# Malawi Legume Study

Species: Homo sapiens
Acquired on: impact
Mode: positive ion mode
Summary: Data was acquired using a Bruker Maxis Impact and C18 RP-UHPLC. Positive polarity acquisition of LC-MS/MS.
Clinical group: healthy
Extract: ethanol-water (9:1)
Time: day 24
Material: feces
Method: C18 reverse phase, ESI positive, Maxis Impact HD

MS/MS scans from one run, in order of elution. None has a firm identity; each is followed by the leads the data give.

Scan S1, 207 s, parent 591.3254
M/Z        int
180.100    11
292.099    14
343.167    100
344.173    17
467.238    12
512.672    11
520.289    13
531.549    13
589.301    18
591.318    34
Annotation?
No confident match or formula.

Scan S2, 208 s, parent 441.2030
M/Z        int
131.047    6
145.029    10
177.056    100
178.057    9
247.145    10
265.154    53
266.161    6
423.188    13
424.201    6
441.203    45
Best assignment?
[M+H]+ of C24H28N2O6; best candidate, uncertain: Diferuloyl putrescine, COc1cc(C=CC(=O)NCCCCNC(=O)C=Cc2ccc(O)c(OC)c2)ccc1O. (p = 0.50).
Possible structures for C24H28N2O6 [M+H]+ (probability): Diferuloyl putrescine, COc1cc(C=CC(=O)NCCCCNC(=O)C=Cc2ccc(O)c(OC)c2)ccc1O, p=0.50; COc1cc(C=CC(=O)NCCC(O)CCNC(=O)C=Cc2ccc(O)cc2)ccc1O, p=0.04; COc1cc(C=CC(=O)N(CCCCN)C(=O)C=Cc2ccc(O)c(OC)c2)ccc1O, p=0.03; something else, p=0.43
Peak assignments: m/z 441.203 C24H29N2O6+ (precursor); m/z 265.154 C14H21N2O3+; m/z 247.145 C14H19N2O2+; m/z 177.056 C10H9O3+; m/z 145.029 C9H5O2+

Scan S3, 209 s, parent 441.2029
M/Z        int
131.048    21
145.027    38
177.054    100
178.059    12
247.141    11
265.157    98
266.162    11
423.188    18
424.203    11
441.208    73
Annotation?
Ranked ion formulas (unconfirmed): C24H29N2O6+ (score 0.29, explains 70%). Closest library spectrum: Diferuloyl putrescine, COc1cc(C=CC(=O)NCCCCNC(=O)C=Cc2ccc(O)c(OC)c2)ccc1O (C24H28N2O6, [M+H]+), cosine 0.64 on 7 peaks; too weak to name it.

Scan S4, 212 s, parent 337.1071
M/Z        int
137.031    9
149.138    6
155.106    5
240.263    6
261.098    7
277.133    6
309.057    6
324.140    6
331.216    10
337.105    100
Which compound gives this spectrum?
Ion formula C18H18NaO5+; adduct and structure open. Another ion of the same compound would help confirm this.

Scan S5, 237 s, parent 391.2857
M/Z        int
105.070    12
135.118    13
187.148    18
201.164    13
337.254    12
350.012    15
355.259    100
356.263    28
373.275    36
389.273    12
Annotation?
Ion formula C24H39O4+; adduct and structure open.

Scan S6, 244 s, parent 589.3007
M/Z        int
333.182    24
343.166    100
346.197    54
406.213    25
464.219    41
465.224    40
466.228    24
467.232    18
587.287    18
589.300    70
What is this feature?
Tentative composition C33H41N4O6+. (p = 0.58).
Possible structures for C33H40N4O6 [M+H]+ (probability): C=CC1=C(C)C(CC2=NC(=Cc3[nH]c(CC4NC(=O)C(C)=C4CC)c(C)c3CCC(=O)O)C(CCC(=O)O)=C2C)NC1=O, p=0.44; something else, p=0.56
Peak assignments: m/z 589.300 C33H41N4O6+ (precursor); m/z 465.224 C28H33O6+; m/z 406.213 C24H28N3O3+; m/z 346.197 C15H28N3O6+; m/z 343.166 C19H23N2O4+; m/z 333.182 C18H25N2O4+

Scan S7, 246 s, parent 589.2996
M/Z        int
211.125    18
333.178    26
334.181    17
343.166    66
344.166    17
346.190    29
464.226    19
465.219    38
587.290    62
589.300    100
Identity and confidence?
[M+H]+ of C33H40N4O6; best candidate, uncertain: C=CC1=C(C)C(CC2=NC(=Cc3[nH]c(CC4NC(=O)C(C)=C4CC)c(C)c3CCC(=O)O)C(CCC(=O)O)=C2C)NC1=O. This scan alone may not settle the call. (p = 0.61).
Possible structures for C33H40N4O6 [M+H]+ (probability): C=CC1=C(C)C(CC2=NC(=Cc3[nH]c(CC4NC(=O)C(C)=C4CC)c(C)c3CCC(=O)O)C(CCC(=O)O)=C2C)NC1=O, p=0.61; something else, p=0.39
Peak assignments: m/z 589.300 C33H41N4O6+ (precursor); m/z 465.219 C30H29N2O3+; m/z 464.226 C31H30NO3+; m/z 346.190 C22H24N3O+; m/z 344.166 C23H22NO2+; m/z 343.166 C19H23N2O4+; m/z 334.181 C22H24NO2+; m/z 333.178 C13H25N4O6+

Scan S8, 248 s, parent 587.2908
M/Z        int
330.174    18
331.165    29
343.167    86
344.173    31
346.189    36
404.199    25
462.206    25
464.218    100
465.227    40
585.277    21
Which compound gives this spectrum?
Likely formula C33H38N4O6 ([M+H]+, ion C33H39N4O6+). This scan alone may not settle the call. (p = 0.83).
Possible structures for C33H38N4O6 [M+H]+ (probability): C=CC1=C(C)C(Cc2[nH]c(C=c3[nH]c(=CC4=NC(=O)C(C)C4=CC)c(C)c3CCC(=O)O)c(CCC(=O)O)c2C)NC1=O, p=0.38; something else, p=0.62
Peak assignments: m/z 464.218 C26H30N3O5+; m/z 331.165 C18H23N2O4+
